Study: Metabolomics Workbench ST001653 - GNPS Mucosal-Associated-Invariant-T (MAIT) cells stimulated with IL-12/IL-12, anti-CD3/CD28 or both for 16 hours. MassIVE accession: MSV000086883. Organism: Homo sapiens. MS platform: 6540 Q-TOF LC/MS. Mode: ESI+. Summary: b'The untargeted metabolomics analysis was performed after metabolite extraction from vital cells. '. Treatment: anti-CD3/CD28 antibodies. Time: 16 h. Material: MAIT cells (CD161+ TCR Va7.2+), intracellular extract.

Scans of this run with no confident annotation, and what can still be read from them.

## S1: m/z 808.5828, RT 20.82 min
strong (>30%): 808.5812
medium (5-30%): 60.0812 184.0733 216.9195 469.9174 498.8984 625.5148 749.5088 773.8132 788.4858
Tentative composition C44H84NNaO8P+.

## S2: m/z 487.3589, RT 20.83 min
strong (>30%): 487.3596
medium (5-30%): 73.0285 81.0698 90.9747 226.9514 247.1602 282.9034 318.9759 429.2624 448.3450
Unassigned.

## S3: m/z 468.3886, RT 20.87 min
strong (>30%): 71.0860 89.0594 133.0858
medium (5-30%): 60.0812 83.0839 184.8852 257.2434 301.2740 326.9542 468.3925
Tentative composition C24H54NO7+.
Peaks:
  71.0860 C5H11+
  468.3925 precursor

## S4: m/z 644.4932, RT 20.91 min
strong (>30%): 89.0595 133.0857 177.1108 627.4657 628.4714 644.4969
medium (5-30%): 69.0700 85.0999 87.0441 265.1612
Mass differences fit NH3 to 627.4657.

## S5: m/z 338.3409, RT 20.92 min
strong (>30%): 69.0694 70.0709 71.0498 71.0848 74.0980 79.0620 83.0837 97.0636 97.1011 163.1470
A weak lead: FA 22:1 amide, C22H43NO, [M+H]+.

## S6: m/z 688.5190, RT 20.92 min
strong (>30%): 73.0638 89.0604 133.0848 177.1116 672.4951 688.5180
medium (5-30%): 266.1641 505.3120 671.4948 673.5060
The ion is C34H74NO12+.

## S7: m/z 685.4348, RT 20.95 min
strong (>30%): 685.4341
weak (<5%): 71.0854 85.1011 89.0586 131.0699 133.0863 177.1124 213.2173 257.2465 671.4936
Tentative composition C42H63NaO4P+. Another ion of the same compound would help confirm this.

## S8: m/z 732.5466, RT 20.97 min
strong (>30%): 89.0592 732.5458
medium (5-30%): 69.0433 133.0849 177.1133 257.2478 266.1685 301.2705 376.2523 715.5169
Tentative composition C36H78NO13+.
Peaks:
  89.0592 C4H9O2+
  133.0849 C6H13O3+
  177.1133 C11H15NO+•
  257.2478 C16H33O2+
  715.5169 C36H75O13+ (NH3 lost)
  732.5458 precursor

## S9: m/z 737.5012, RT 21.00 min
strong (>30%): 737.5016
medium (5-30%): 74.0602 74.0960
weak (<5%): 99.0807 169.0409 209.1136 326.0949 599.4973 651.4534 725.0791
Tentative composition C36H74NaO13+. This scan alone may not settle the call.

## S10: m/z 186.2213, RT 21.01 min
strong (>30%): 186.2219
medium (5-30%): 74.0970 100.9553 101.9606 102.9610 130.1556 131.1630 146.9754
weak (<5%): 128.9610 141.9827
The ion is C12H28N+. This scan alone may not settle the call.

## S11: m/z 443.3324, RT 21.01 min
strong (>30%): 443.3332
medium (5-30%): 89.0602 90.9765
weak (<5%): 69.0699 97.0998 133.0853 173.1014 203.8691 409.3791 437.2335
Unassigned.

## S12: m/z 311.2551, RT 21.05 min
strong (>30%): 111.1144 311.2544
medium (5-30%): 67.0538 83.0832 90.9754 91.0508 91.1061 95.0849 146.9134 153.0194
No annotation.

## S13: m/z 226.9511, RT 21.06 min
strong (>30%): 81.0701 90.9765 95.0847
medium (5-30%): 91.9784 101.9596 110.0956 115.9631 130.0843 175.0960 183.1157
Unknown.

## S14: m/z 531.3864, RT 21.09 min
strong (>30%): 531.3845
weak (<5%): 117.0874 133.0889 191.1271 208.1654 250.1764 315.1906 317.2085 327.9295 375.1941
Tentative composition C27H56NaO8+. This scan alone may not settle the call.

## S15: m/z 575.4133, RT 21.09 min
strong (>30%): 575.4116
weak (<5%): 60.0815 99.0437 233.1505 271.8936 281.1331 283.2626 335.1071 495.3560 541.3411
Tentative composition C29H60NaO9+. Another ion of the same compound would help confirm this.

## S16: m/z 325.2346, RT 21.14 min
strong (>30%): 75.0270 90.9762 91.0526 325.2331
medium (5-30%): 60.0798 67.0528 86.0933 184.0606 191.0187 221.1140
Tentative composition C17H34NaO4+.

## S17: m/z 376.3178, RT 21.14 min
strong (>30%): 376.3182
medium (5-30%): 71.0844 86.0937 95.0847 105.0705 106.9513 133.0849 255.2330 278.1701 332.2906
Unknown.

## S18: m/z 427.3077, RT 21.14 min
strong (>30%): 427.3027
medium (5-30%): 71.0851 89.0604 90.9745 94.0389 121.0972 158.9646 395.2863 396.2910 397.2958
Unknown.

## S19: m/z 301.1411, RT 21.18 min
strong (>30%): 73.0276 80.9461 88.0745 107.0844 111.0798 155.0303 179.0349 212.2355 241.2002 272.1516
Tentative composition C16H22NaO4+. This scan alone may not settle the call.

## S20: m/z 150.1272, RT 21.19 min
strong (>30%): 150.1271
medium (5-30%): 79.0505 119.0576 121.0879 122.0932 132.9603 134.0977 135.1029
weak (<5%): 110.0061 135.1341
The ion is C10H16N+. This scan alone may not settle the call.

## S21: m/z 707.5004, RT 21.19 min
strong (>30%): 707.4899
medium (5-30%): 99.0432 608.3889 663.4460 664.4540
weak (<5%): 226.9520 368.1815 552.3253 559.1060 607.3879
Unknown.

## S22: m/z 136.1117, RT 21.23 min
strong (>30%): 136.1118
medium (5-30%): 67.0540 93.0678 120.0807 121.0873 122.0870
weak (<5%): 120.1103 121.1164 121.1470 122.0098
The ion is C9H14N+. This scan alone may not settle the call.
Peaks:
  67.0540 C5H7+ (C4H7N lost)
  120.0807 C8H10N+ (CH4 lost)
  121.0873 C8H11N+•
  136.1118 precursor

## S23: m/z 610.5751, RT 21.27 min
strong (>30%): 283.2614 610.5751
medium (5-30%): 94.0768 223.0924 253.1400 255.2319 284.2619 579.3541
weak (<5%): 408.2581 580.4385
Tentative composition C38H76NO4+.
Possible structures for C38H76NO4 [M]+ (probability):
  bis(2-hexadecanoyloxyethyl)-dimethylazanium, CCCCCCCCCCCCCCCC(=O)OCC[N+](C)(C)CCOC(=O)CCCCCCCCCCCCCCC: 0.38
  something else: 0.62
Peaks:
  255.2319 C16H31O2+
  283.2614 C18H35O2+
  610.5751 precursor

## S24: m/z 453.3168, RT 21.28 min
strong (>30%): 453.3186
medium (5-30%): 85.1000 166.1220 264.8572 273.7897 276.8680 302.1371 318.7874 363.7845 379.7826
Unassigned.

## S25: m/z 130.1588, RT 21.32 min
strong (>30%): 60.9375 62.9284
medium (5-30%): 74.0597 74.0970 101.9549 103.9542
Tentative composition C8H20N+. This scan alone may not settle the call. Some main peaks are unassigned, so the spectrum may be mixed.

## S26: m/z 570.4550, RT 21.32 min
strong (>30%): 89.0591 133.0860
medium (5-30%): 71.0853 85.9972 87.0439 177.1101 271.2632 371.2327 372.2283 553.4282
Tentative composition C29H64NO9+.
Peaks:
  71.0853 C5H11+
  87.0439 C4H7O2+
  89.0591 C4H9O2+
  133.0860 C6H13O3+
  271.2632 C17H35O2+
  553.4282 C29H61O9+ (NH3 lost)

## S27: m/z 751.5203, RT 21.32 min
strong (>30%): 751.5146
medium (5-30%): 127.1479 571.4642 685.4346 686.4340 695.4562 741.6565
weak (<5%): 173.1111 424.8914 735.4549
Tentative composition C37H76NaO13+. Another ion of the same compound would help confirm this.

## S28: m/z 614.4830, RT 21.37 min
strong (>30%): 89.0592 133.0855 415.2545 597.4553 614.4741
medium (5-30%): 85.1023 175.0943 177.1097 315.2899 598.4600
C31H68NO10+; most likely C31H64O10 as [M+NH4]+. No structure assigned.

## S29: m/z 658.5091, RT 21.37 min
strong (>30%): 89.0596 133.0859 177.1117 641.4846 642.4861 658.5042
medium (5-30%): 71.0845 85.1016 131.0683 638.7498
C33H72NO11+; most likely C33H68O11 as [M+NH4]+. No structure assigned. Likely class: Organooxygen compounds.
Possible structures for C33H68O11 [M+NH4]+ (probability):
  C13-Alcohol-10-ethoxylate, CCCCCCCCCCCCCOCCOCCOCCOCCOCCOCCOCCOCCOCCOCCO: 0.19
  something else: 0.81
Peaks:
  71.0845 C5H11+
  85.1016 C6H13+
  89.0596 C4H9O2+
  133.0859 C6H13O3+
  177.1117 C8H17O4+
  641.4846 C33H69O11+ (NH3 lost)
  658.5042 precursor

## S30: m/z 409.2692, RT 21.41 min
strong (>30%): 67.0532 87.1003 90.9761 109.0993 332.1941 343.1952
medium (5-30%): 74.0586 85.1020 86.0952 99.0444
Not annotated.

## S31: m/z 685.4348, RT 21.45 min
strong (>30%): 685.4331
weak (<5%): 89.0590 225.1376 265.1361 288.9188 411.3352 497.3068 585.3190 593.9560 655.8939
Tentative composition C42H63NaO4P+. Another ion of the same compound would help confirm this.

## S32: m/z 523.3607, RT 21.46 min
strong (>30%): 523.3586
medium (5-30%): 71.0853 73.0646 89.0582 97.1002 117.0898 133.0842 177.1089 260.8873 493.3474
Tentative composition C30H51O7+. This scan alone may not settle the call.

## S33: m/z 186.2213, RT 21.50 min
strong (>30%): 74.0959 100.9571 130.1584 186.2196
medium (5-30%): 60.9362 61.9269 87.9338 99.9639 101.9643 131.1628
The ion is C12H28N+. This scan alone may not settle the call. Some main peaks are unassigned, so the spectrum may be mixed.

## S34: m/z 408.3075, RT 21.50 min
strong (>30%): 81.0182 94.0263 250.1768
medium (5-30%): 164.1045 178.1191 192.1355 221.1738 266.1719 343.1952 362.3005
Unassigned.
